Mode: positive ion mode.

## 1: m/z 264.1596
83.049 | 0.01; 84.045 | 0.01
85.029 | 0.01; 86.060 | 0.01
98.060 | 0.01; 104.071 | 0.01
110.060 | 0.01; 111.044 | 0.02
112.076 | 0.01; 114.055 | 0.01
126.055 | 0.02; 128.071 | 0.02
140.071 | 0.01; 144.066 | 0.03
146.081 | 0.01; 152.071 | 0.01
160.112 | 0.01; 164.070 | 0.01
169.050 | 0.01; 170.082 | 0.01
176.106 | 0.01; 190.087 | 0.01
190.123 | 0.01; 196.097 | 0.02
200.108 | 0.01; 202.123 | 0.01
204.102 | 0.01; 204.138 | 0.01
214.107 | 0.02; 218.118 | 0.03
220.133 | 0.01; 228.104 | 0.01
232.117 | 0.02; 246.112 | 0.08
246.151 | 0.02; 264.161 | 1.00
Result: Tentative composition C15H22NO3+. (p = 0.65). RT 1.2 min.
Fragment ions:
- 264.161: C15H22NO3+ (precursor)
- 220.133: C13H18NO2+ (loss of C2H4O)
- 218.118: C13H16NO2+ (loss of C2H6O)
- 204.138: C13H18NO+ (loss of C2H4O2)
- 204.102: C12H14NO2+ (loss of C3H8O)
- 202.123: C13H16NO+ (loss of C2H6O2)
- 200.108: C13H14NO+ (loss of C2H8O2)
- 196.097: C10H14NO3+ (loss of C5H8)
- 190.123: C12H16NO+ (loss of C3H6O2)
- 190.087: C11H12NO2+ (loss of C4H10O)
- 170.082: C8H12NO3+ (loss of C7H10)
- 164.070: C9H10NO2+ (loss of C6H12O)
- 160.112: C11H14N+ (loss of C4H8O3)
- 152.071: C8H10NO2+ (loss of C7H12O)
- 146.081: C6H12NO3+ (loss of C9H10)
- 144.066: C6H10NO3+ (loss of C9H12)
- 140.071: C7H10NO2+ (loss of C8H12O)
- 128.071: C6H10NO2+ (loss of C9H12O)
- 126.055: C6H8NO2+ (loss of C9H14O)
- 114.055: C5H8NO2+ (loss of C10H14O)
- 112.076: C6H10NO+ (loss of C9H12O2)
- 111.044: C6H7O2+ (loss of C9H15NO)
- 110.060: C6H8NO+ (loss of C9H14O2)
- 104.071: C4H10NO2+ (loss of C11H12O)
- 98.060: C5H8NO+ (loss of C10H14O2)
- 86.060: C4H8NO+ (loss of C11H14O2)
- 85.029: C4H5O2+ (loss of C11H17NO)
- 84.045: C4H6NO+ (loss of C11H16O2)
- 83.049: C5H7O+ (loss of C10H15NO2)

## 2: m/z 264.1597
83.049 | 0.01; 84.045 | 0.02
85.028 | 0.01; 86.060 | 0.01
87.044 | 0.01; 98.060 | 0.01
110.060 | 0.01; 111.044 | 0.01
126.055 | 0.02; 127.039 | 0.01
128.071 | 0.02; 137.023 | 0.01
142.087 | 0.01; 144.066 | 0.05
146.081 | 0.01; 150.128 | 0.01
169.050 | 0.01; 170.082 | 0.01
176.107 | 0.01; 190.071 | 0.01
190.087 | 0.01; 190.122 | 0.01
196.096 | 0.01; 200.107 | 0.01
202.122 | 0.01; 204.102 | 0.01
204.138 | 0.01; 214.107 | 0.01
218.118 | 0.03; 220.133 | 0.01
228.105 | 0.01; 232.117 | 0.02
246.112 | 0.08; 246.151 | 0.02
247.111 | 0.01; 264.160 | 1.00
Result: Tentative composition C15H22NO3+. (p = 0.76). RT 1.3 min.
Fragment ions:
- 264.160: C15H22NO3+ (precursor)
- 220.133: C13H18NO2+ (loss of C2H4O)
- 218.118: C13H16NO2+ (loss of C2H6O)
- 204.138: C13H18NO+ (loss of C2H4O2)
- 204.102: C12H14NO2+ (loss of C3H8O)
- 202.122: C13H16NO+ (loss of C2H6O2)
- 200.107: C13H14NO+ (loss of C2H8O2)
- 196.096: C10H14NO3+ (loss of C5H8)
- 190.122: C12H16NO+ (loss of C3H6O2)
- 190.087: C11H12NO2+ (loss of C4H10O)
- 176.107: C11H14NO+ (loss of C4H8O2)
- 170.082: C8H12NO3+ (loss of C7H10)
- 150.128: C10H16N+ (loss of C5H6O3)
- 146.081: C6H12NO3+ (loss of C9H10)
- 144.066: C6H10NO3+ (loss of C9H12)
- 142.087: C7H12NO2+ (loss of C8H10O)
- 137.023: C7H5O3+ (loss of C8H17N)
- 128.071: C6H10NO2+ (loss of C9H12O)
- 127.039: C6H7O3+ (loss of C9H15N)
- 126.055: C6H8NO2+ (loss of C9H14O)
- 111.044: C6H7O2+ (loss of C9H15NO)
- 110.060: C6H8NO+ (loss of C9H14O2)
- 98.060: C5H8NO+ (loss of C10H14O2)
- 87.044: C4H7O2+ (loss of C11H15NO)
- 86.060: C4H8NO+ (loss of C11H14O2)
- 85.028: C4H5O2+ (loss of C11H17NO)
- 84.045: C4H6NO+ (loss of C11H16O2)
- 83.049: C5H7O+ (loss of C10H15NO2)

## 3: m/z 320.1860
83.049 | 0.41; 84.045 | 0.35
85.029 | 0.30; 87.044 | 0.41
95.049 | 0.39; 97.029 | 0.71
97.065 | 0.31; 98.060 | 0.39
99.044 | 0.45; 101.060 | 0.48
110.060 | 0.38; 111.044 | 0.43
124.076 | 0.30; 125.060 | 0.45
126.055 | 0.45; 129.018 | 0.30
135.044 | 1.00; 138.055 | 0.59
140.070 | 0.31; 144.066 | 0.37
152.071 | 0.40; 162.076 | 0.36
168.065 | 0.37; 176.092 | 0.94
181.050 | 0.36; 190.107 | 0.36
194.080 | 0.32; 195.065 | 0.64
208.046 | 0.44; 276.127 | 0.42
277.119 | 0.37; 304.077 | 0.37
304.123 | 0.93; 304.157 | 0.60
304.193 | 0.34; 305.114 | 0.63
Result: Tentative composition C18H26NO4+. Another ion of the same compound would help confirm this. (p = 0.64). RT 1.2 min.
Fragment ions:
- 195.065: C10H11O4+ (loss of C8H15N)
- 190.107: C8H16NO4+ (loss of C10H10)
- 181.050: C9H9O4+ (loss of C9H17N)
- 176.092: C7H14NO4+ (loss of C11H12)
- 168.065: C8H10NO3+ (loss of C10H16O)
- 162.076: C6H12NO4+ (loss of C12H14)
- 152.071: C8H10NO2+ (loss of C10H16O2)
- 144.066: C6H10NO3+ (loss of C12H16O)
- 140.070: C7H10NO2+ (loss of C11H16O2)
- 138.055: C7H8NO2+ (loss of C11H18O2)
- 135.044: C8H7O2+ (loss of C10H19NO2)
- 129.018: C5H5O4+ (loss of C13H21N)
- 126.055: C6H8NO2+ (loss of C12H18O2)
- 125.060: C7H9O2+ (loss of C11H17NO2)
- 124.076: C7H10NO+ (loss of C11H16O3)
- 111.044: C6H7O2+
- 110.060: C6H8NO+
- 101.060: C5H9O2+
- 99.044: C5H7O2+
- 98.060: C5H8NO+
- 97.065: C6H9O+
- 97.029: C5H5O2+
- 95.049: C6H7O+
- 87.044: C4H7O2+
- 85.029: C4H5O2+
- 84.045: C4H6NO+
- 83.049: C5H7O+

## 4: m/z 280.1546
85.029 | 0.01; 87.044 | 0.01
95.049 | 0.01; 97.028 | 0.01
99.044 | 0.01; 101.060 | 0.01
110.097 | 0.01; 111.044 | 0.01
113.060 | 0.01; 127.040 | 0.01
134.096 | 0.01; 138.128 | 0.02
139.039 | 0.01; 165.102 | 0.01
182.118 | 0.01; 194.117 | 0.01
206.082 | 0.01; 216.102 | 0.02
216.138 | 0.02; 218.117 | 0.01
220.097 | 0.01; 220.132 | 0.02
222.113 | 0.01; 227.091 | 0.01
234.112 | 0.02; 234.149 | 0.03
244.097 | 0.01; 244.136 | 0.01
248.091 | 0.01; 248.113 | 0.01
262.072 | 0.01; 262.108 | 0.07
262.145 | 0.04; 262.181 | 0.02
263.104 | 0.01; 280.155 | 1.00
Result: Tentative composition C15H22NO4+. (p = 0.85). RT 1.3 min.
Fragment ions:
- 280.155: C15H22NO4+ (precursor)
- 262.145: C15H20NO3+ (loss of H2O)
- 234.149: C14H20NO2+ (loss of CH2O2)
- 234.112: C13H16NO3+ (loss of C2H6O)
- 222.113: C12H16NO3+ (loss of C3H6O)
- 220.097: C12H14NO3+ (loss of C3H8O)
- 218.117: C13H16NO2+ (loss of C2H6O2)
- 216.138: C14H18NO+ (loss of CH2O2 + H2O)
- 216.102: C13H14NO2+ (loss of C2H8O2)
- 206.082: C11H12NO3+ (loss of C4H10O)
- 194.117: C11H16NO2+ (loss of C4H6O2)
- 182.118: C10H16NO2+ (loss of C5H6O2)
- 139.039: C7H7O3+ (loss of C8H15NO)
- 138.128: C9H16N+ (loss of C6H6O4)
- 134.096: C9H12N+ (loss of C6H10O4)
- 127.040: C6H7O3+ (loss of C9H15NO)
- 113.060: C6H9O2+ (loss of C9H13NO2)
- 111.044: C6H7O2+ (loss of C9H15NO2)
- 110.097: C7H12N+ (loss of C8H10O4)
- 101.060: C5H9O2+ (loss of C10H13NO2)
- 99.044: C5H7O2+ (loss of C10H15NO2)
- 97.028: C5H5O2+ (loss of C10H17NO2)
- 95.049: C6H7O+ (loss of C9H15NO3)
- 87.044: C4H7O2+ (loss of C11H15NO2)
- 85.029: C4H5O2+ (loss of C11H17NO2)

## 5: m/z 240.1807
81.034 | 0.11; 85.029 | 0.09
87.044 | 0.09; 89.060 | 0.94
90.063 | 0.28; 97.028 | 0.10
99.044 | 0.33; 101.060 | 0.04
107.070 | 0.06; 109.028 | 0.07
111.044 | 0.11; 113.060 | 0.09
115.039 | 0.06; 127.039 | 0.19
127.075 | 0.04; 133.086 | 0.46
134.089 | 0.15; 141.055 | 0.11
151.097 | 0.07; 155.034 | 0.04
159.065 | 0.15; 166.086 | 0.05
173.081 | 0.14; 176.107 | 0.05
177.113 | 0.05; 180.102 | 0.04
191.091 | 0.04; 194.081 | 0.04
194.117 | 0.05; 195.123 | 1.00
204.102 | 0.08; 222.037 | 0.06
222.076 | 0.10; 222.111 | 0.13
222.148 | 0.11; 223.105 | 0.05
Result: Ion C10H26NO5+, likely [M+NH4]+ of C10H22O5; structure open. This scan alone may not settle the call. (p = 0.85). RT 1.3 min.
Fragment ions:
- 195.123: C8H19O5+ (loss of C2H7N)
- 177.113: C8H17O4+ (loss of C2H9NO)
- 151.097: C6H15O4+ (loss of C4H11NO)
- 115.039: C5H7O3+ (loss of C5H19NO2)
- 113.060: C6H9O2+ (loss of C4H17NO3)
- 111.044: C6H7O2+ (loss of C4H19NO3)
- 107.070: C4H11O3+ (loss of C6H15NO2)
- 99.044: C5H7O2+ (loss of C5H19NO3)
- 97.028: C5H5O2+ (loss of C5H21NO3)
- 89.060: C4H9O2+ (loss of C6H17NO3)
- 87.044: C4H7O2+ (loss of C6H19NO3)
- 85.029: C4H5O2+ (loss of C6H21NO3)
- 81.034: C5H5O+ (loss of C5H21NO4)

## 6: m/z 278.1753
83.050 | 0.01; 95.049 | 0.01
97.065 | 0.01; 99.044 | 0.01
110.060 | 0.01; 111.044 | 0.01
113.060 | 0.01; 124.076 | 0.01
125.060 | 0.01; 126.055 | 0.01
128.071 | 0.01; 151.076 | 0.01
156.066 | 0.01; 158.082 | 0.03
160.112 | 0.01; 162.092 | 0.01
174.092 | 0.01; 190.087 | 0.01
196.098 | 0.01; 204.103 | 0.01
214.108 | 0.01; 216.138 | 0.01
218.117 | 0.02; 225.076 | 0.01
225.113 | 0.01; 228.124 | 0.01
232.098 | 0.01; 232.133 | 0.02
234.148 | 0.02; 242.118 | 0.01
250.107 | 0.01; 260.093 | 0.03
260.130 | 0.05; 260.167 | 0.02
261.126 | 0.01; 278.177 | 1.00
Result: Tentative composition C16H24NO3+. (p = 0.72). RT 1.2 min.
Fragment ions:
- 278.177: C16H24NO3+ (precursor)
- 232.133: C14H18NO2+ (loss of C2H6O)
- 218.117: C13H16NO2+ (loss of C3H8O)
- 216.138: C14H18NO+ (loss of C2H6O2)
- 204.103: C12H14NO2+ (loss of C4H10O)
- 196.098: C10H14NO3+ (loss of C6H10)
- 190.087: C11H12NO2+ (loss of C5H12O)
- 174.092: C11H12NO+ (loss of C5H12O2)
- 162.092: C10H12NO+ (loss of C6H12O2)
- 160.112: C11H14N+ (loss of C5H10O3)
- 158.082: C7H12NO3+ (loss of C9H12)
- 156.066: C7H10NO3+ (loss of C9H14)
- 151.076: C9H11O2+ (loss of C7H13NO)
- 128.071: C6H10NO2+ (loss of C10H14O)
- 126.055: C6H8NO2+ (loss of C10H16O)
- 125.060: C7H9O2+ (loss of C9H15NO)
- 124.076: C7H10NO+ (loss of C9H14O2)
- 113.060: C6H9O2+ (loss of C10H15NO)
- 111.044: C6H7O2+ (loss of C10H17NO)
- 110.060: C6H8NO+ (loss of C10H16O2)
- 99.044: C5H7O2+ (loss of C11H17NO)
- 97.065: C6H9O+ (loss of C10H15NO2)
- 95.049: C6H7O+ (loss of C10H17NO2)
- 83.050: C5H7O+ (loss of C11H17NO2)

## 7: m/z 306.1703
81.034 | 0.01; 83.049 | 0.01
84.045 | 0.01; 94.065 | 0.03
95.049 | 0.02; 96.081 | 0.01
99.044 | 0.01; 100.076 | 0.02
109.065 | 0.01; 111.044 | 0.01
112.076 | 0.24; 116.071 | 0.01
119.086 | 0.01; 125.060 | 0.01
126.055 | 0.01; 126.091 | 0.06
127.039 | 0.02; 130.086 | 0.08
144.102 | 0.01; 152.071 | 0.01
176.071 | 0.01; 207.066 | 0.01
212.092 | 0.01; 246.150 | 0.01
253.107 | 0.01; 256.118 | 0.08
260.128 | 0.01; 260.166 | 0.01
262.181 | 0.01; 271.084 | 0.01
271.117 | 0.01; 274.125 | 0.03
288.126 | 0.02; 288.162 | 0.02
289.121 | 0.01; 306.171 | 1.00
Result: Tentative composition C17H24NO4+. (p = 0.69). RT 1.3 min.
Fragment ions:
- 306.171: C17H24NO4+ (precursor)
- 262.181: C16H24NO2+ (loss of CO2)
- 260.128: C15H18NO3+ (loss of C2H6O)
- 212.092: C10H14NO4+ (loss of C7H10)
- 130.086: C6H12NO2+ (loss of C11H12O2)
- 127.039: C6H7O3+ (loss of C11H17NO)
- 126.091: C7H12NO+ (loss of C10H12O3)
- 126.055: C6H8NO2+ (loss of C11H16O2)
- 125.060: C7H9O2+ (loss of C10H15NO2)
- 112.076: C6H10NO+ (loss of C11H14O3)
- 111.044: C6H7O2+ (loss of C11H17NO2)
- 100.076: C5H10NO+
- 99.044: C5H7O2+
- 96.081: C6H10N+
- 95.049: C6H7O+
- 94.065: C6H8N+
- 83.049: C5H7O+

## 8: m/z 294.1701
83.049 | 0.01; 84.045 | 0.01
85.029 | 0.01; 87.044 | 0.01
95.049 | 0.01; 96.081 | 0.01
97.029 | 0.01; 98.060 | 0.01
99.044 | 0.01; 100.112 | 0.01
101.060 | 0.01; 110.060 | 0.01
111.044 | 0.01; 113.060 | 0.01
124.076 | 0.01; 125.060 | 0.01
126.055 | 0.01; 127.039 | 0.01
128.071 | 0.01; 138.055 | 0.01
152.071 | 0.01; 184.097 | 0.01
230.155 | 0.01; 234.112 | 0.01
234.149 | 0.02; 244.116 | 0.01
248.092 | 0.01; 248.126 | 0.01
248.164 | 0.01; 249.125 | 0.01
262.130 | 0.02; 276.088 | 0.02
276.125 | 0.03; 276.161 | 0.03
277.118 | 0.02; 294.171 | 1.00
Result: Tentative composition C16H24NO4+. (p = 0.81). RT 1.2 min.
Fragment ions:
- 294.171: C16H24NO4+ (precursor)
- 276.161: C16H22NO3+ (loss of H2O)
- 248.164: C15H22NO2+ (loss of CH2O2)
- 234.149: C14H20NO2+ (loss of C2H4O2)
- 230.155: C15H20NO+ (loss of CH2O2 + H2O)
- 184.097: C9H14NO3+ (loss of C7H10O)
- 152.071: C8H10NO2+ (loss of C8H14O2)
- 138.055: C7H8NO2+ (loss of C9H16O2)
- 128.071: C6H10NO2+ (loss of C10H14O2)
- 127.039: C6H7O3+ (loss of C10H17NO)
- 126.055: C6H8NO2+ (loss of C10H16O2)
- 125.060: C7H9O2+ (loss of C9H15NO2)
- 124.076: C7H10NO+ (loss of C9H14O3)
- 113.060: C6H9O2+ (loss of C10H15NO2)
- 111.044: C6H7O2+ (loss of C10H17NO2)
- 110.060: C6H8NO+ (loss of C10H16O3)
- 101.060: C5H9O2+ (loss of C11H15NO2)
- 100.112: C6H14N+ (loss of C10H10O4)
- 99.044: C5H7O2+ (loss of C11H17NO2)
- 98.060: C5H8NO+ (loss of C11H16O3)
- 97.029: C5H5O2+ (loss of C11H19NO2)
- 96.081: C6H10N+ (loss of C10H14O4)
- 95.049: C6H7O+ (loss of C10H17NO3)
- 87.044: C4H7O2+
- 85.029: C4H5O2+
- 84.045: C4H6NO+
- 83.049: C5H7O+

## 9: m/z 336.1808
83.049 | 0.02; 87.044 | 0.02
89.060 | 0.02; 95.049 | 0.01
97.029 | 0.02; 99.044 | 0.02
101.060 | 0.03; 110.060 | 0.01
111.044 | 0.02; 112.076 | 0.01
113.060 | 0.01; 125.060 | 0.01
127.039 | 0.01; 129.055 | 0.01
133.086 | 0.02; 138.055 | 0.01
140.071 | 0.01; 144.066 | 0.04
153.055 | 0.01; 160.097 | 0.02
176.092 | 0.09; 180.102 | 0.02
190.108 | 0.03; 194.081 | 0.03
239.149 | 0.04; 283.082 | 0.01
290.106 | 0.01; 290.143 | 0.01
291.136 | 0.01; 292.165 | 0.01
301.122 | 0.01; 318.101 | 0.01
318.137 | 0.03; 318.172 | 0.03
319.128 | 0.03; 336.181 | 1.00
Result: Tentative composition C18H26NO5+. This scan alone may not settle the call. (p = 0.83). RT 1.2 min.
Fragment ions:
- 336.181: C18H26NO5+ (precursor)
- 194.081: C10H12NO3+ (loss of C8H14O2)
- 190.108: C8H16NO4+ (loss of C10H10O)
- 180.102: C10H14NO2+ (loss of C8H12O3)
- 176.092: C7H14NO4+ (loss of C11H12O)
- 160.097: C7H14NO3+ (loss of C11H12O2)
- 153.055: C8H9O3+ (loss of C10H17NO2)
- 144.066: C6H10NO3+ (loss of C12H16O2)
- 140.071: C7H10NO2+ (loss of C11H16O3)
- 138.055: C7H8NO2+ (loss of C11H18O3)
- 129.055: C6H9O3+
- 127.039: C6H7O3+
- 125.060: C7H9O2+
- 113.060: C6H9O2+
- 112.076: C6H10NO+
- 111.044: C6H7O2+
- 110.060: C6H8NO+
- 101.060: C5H9O2+
- 99.044: C5H7O2+
- 97.029: C5H5O2+
- 95.049: C6H7O+
- 87.044: C4H7O2+
- 83.049: C5H7O+

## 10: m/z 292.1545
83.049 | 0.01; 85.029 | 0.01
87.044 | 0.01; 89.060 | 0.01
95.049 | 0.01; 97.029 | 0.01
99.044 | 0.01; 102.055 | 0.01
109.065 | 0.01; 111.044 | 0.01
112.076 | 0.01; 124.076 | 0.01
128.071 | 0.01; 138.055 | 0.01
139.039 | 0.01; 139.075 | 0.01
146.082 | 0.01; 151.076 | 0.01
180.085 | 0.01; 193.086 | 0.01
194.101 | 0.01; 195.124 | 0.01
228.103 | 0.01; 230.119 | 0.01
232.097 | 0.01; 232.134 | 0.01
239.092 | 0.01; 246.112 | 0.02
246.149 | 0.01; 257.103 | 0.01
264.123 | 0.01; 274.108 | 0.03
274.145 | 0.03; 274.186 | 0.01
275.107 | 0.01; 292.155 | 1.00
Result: Ion C16H22NO4+, likely [M+H]+ of C16H21NO4; structure open. (p = 0.72). RT 1.2 min.
Fragment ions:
- 292.155: C16H22NO4+ (precursor)
- 274.145: C16H20NO3+ (loss of H2O)
- 264.123: C14H18NO4+ (loss of C2H4)
- 246.149: C15H20NO2+ (loss of CH2O2)
- 246.112: C14H16NO3+ (loss of C2H6O)
- 232.134: C14H18NO2+ (loss of C2H4O2)
- 232.097: C13H14NO3+ (loss of C3H8O)
- 230.119: C14H16NO2+ (loss of C2H6O2)
- 193.086: C11H13O3+ (loss of C5H9NO)
- 151.076: C9H11O2+ (loss of C7H11NO2)
- 146.082: C6H12NO3+ (loss of C10H10O)
- 139.075: C8H11O2+ (loss of C8H11NO2)
- 139.039: C7H7O3+ (loss of C9H15NO)
- 138.055: C7H8NO2+ (loss of C9H14O2)
- 128.071: C6H10NO2+ (loss of C10H12O2)
- 124.076: C7H10NO+ (loss of C9H12O3)
- 112.076: C6H10NO+ (loss of C10H12O3)
- 111.044: C6H7O2+ (loss of C10H15NO2)
- 109.065: C7H9O+ (loss of C9H13NO3)
- 102.055: C4H8NO2+ (loss of C12H14O2)
- 99.044: C5H7O2+ (loss of C11H15NO2)
- 97.029: C5H5O2+ (loss of C11H17NO2)
- 95.049: C6H7O+ (loss of C10H15NO3)
- 87.044: C4H7O2+
- 85.029: C4H5O2+
- 83.049: C5H7O+

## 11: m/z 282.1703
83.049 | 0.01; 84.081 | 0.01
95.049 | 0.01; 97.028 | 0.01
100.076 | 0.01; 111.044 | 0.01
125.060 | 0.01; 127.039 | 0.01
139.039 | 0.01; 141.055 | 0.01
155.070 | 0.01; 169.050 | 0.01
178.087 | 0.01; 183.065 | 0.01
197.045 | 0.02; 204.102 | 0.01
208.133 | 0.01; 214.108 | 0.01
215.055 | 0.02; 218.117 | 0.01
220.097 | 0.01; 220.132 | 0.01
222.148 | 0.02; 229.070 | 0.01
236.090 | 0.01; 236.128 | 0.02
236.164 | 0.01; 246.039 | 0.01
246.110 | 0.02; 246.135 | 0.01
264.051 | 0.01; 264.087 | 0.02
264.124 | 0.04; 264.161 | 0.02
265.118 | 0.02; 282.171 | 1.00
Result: Ion C15H24NO4+, likely [M+H]+ of C15H23NO4; structure open. (p = 0.73). RT 1.2 min.
Fragment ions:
- 282.171: C15H24NO4+ (precursor)
- 264.161: C15H22NO3+ (loss of H2O)
- 236.164: C14H22NO2+ (loss of CH2O2)
- 236.128: C13H18NO3+ (loss of C2H6O)
- 222.148: C13H20NO2+ (loss of C2H4O2)
- 220.097: C12H14NO3+ (loss of C3H10O)
- 218.117: C13H16NO2+ (loss of C2H8O2)
- 214.108: C10H16NO4+ (loss of C5H8)
- 208.133: C12H18NO2+ (loss of C3H6O2)
- 204.102: C12H14NO2+ (loss of C3H10O2)
- 183.065: C9H11O4+ (loss of C6H13N)
- 178.087: C10H12NO2+ (loss of C5H12O2)
- 169.050: C8H9O4+ (loss of C7H15N)
- 155.070: C8H11O3+ (loss of C7H13NO)
- 141.055: C7H9O3+ (loss of C8H15NO)
- 139.039: C7H7O3+ (loss of C8H17NO)
- 127.039: C6H7O3+ (loss of C9H17NO)
- 125.060: C7H9O2+ (loss of C8H15NO2)
- 111.044: C6H7O2+ (loss of C9H17NO2)
- 100.076: C5H10NO+ (loss of C10H14O3)
- 97.028: C5H5O2+ (loss of C10H19NO2)
- 95.049: C6H7O+ (loss of C9H17NO3)
- 84.081: C5H10N+ (loss of C10H14O4)
- 83.049: C5H7O+ (loss of C10H17NO3)

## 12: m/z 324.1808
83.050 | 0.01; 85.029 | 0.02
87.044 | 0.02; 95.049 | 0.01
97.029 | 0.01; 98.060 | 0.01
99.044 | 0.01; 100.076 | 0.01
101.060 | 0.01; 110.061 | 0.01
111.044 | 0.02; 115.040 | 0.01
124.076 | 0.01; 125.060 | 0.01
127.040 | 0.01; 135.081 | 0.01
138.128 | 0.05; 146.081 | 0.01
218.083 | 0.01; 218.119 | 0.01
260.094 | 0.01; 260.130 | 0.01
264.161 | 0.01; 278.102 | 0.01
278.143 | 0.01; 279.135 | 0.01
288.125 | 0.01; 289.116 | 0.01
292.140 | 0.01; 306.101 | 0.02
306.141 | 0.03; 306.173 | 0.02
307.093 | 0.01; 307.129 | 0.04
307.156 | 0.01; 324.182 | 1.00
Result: Ion C17H26NO5+, likely [M+H]+ of C17H25NO5; structure open. This scan alone may not settle the call. (p = 0.73). RT 1.4 min.
Fragment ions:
- 324.182: C17H26NO5+ (precursor)
- 146.081: C6H12NO3+ (loss of C11H14O2)
- 138.128: C9H16N+ (loss of C8H10O5)
- 135.081: C9H11O+ (loss of C8H15NO4)
- 127.040: C6H7O3+ (loss of C11H19NO2)
- 125.060: C7H9O2+ (loss of C10H17NO3)
- 124.076: C7H10NO+
- 115.040: C5H7O3+
- 111.044: C6H7O2+
- 110.061: C6H8NO+
- 101.060: C5H9O2+
- 100.076: C5H10NO+
- 99.044: C5H7O2+
- 98.060: C5H8NO+
- 97.029: C5H5O2+
- 95.049: C6H7O+
- 87.044: C4H7O2+
- 85.029: C4H5O2+
- 83.050: C5H7O+

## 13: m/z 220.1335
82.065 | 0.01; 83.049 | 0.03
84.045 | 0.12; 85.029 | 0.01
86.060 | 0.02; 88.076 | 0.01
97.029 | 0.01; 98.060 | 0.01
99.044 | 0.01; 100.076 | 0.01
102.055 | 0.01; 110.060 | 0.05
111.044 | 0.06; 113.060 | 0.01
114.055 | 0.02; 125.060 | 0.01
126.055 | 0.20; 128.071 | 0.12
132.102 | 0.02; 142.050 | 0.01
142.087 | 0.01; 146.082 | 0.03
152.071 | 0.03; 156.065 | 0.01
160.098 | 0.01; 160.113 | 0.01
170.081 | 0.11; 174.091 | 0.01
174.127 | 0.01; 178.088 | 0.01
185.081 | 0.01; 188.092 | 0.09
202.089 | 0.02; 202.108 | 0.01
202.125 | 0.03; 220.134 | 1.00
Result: Ion C13H18NO2+, likely [M+H]+ of C13H17NO2; structure open. (p = 0.80). RT 1.2 min.
Fragment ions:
- 220.134: C13H18NO2+ (precursor)
- 174.127: C12H16N+ (loss of CH2O2)
- 152.071: C8H10NO2+ (loss of C5H8)
- 142.087: C7H12NO2+ (loss of C6H6)
- 132.102: C6H14NO2+ (loss of C7H4)
- 128.071: C6H10NO2+ (loss of C7H8)
- 126.055: C6H8NO2+ (loss of C7H10)
- 125.060: C7H9O2+ (loss of C6H9N)
- 114.055: C5H8NO2+ (loss of C8H10)
- 113.060: C6H9O2+ (loss of C7H9N)
- 111.044: C6H7O2+ (loss of C7H11N)
- 110.060: C6H8NO+ (loss of C7H10O)
- 102.055: C4H8NO2+ (loss of C9H10)
- 100.076: C5H10NO+ (loss of C8H8O)
- 99.044: C5H7O2+ (loss of C8H11N)
- 98.060: C5H8NO+ (loss of C8H10O)
- 97.029: C5H5O2+ (loss of C8H13N)
- 86.060: C4H8NO+ (loss of C9H10O)
- 85.029: C4H5O2+ (loss of C9H13N)
- 84.045: C4H6NO+ (loss of C9H12O)
- 83.049: C5H7O+ (loss of C8H11NO)
- 82.065: C5H8N+ (loss of C8H10O2)

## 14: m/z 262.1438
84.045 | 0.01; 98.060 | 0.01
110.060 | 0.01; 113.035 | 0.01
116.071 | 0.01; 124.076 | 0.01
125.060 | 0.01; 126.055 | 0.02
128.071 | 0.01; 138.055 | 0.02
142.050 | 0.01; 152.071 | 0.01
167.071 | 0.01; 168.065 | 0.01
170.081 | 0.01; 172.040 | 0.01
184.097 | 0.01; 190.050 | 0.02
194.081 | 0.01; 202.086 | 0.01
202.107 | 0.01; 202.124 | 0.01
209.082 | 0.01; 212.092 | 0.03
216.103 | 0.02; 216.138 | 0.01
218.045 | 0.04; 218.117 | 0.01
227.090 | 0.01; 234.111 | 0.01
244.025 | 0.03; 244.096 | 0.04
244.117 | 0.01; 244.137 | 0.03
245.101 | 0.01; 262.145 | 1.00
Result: Tentative composition C15H20NO3+. This scan alone may not settle the call. (p = 0.78). RT 1.3 min.
Fragment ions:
- 262.145: C15H20NO3+ (precursor)
- 218.117: C13H16NO2+ (loss of C2H4O)
- 216.138: C14H18NO+ (loss of CH2O2)
- 216.103: C13H14NO2+ (loss of C2H6O)
- 202.086: C12H12NO2+ (loss of C3H8O)
- 194.081: C10H12NO3+ (loss of C5H8)
- 190.050: C10H8NO3+ (loss of C5H12)
- 184.097: C9H14NO3+ (loss of C6H6)
- 170.081: C8H12NO3+ (loss of C7H8)
- 168.065: C8H10NO3+ (loss of C7H10)
- 167.071: C9H11O3+ (loss of C6H9N)
- 152.071: C8H10NO2+ (loss of C7H10O)
- 142.050: C6H8NO3+ (loss of C9H12)
- 138.055: C7H8NO2+ (loss of C8H12O)
- 128.071: C6H10NO2+ (loss of C9H10O)
- 126.055: C6H8NO2+ (loss of C9H12O)
- 125.060: C7H9O2+ (loss of C8H11NO)
- 124.076: C7H10NO+ (loss of C8H10O2)
- 116.071: C5H10NO2+ (loss of C10H10O)
- 110.060: C6H8NO+ (loss of C9H12O2)
- 98.060: C5H8NO+ (loss of C10H12O2)
- 84.045: C4H6NO+ (loss of C11H14O2)

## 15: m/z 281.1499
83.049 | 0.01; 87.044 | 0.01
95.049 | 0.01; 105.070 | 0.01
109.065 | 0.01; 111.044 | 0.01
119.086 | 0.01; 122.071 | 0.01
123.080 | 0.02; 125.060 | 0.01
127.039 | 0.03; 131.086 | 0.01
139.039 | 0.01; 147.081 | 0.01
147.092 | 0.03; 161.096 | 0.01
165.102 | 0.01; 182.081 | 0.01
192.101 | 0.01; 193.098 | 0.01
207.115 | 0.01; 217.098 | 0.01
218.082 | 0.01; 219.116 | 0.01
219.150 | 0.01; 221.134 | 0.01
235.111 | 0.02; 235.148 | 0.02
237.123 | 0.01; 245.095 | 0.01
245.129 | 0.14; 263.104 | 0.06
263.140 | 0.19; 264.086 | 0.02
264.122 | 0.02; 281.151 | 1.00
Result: Tentative composition C14H21N2O4+. (p = 0.54). RT 1.2 min.
Fragment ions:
- 281.151: C14H21N2O4+ (precursor)
- 263.140: C14H19N2O3+ (loss of H2O)
- 245.129: C14H17N2O2+ (loss of 2 H2O)
- 237.123: C12H17N2O3+ (loss of C2H4O)
- 219.150: C13H19N2O+ (loss of CH2O3)
- 218.082: C12H12NO3+ (loss of C2H9NO)
- 217.098: C12H13N2O2+ (loss of C2H8O2)
- 193.098: C10H13N2O2+ (loss of C4H8O2)
- 192.101: C11H14NO2+ (loss of C3H7NO2)
- 182.081: C9H12NO3+ (loss of C5H9NO)
- 165.102: C9H13N2O+ (loss of C5H8O3)
- 161.096: C11H13O+ (loss of C3H8N2O3)
- 147.092: C9H11N2+ (loss of C5H10O4)
- 147.081: C10H11O+ (loss of C4H10N2O3)
- 139.039: C7H7O3+ (loss of C7H14N2O)
- 131.086: C10H11+ (loss of C4H10N2O4)
- 127.039: C6H7O3+ (loss of C8H14N2O)
- 125.060: C7H9O2+ (loss of C7H12N2O2)
- 119.086: C9H11+ (loss of C5H10N2O4)
- 111.044: C6H7O2+ (loss of C8H14N2O2)
- 109.065: C7H9O+ (loss of C7H12N2O3)
- 105.070: C8H9+ (loss of C6H12N2O4)
- 95.049: C6H7O+ (loss of C8H14N2O3)
- 87.044: C4H7O2+ (loss of C10H14N2O2)
- 83.049: C5H7O+ (loss of C9H14N2O3)

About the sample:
Source given for the study: environmental samples
MS platform: Q Exactive
Study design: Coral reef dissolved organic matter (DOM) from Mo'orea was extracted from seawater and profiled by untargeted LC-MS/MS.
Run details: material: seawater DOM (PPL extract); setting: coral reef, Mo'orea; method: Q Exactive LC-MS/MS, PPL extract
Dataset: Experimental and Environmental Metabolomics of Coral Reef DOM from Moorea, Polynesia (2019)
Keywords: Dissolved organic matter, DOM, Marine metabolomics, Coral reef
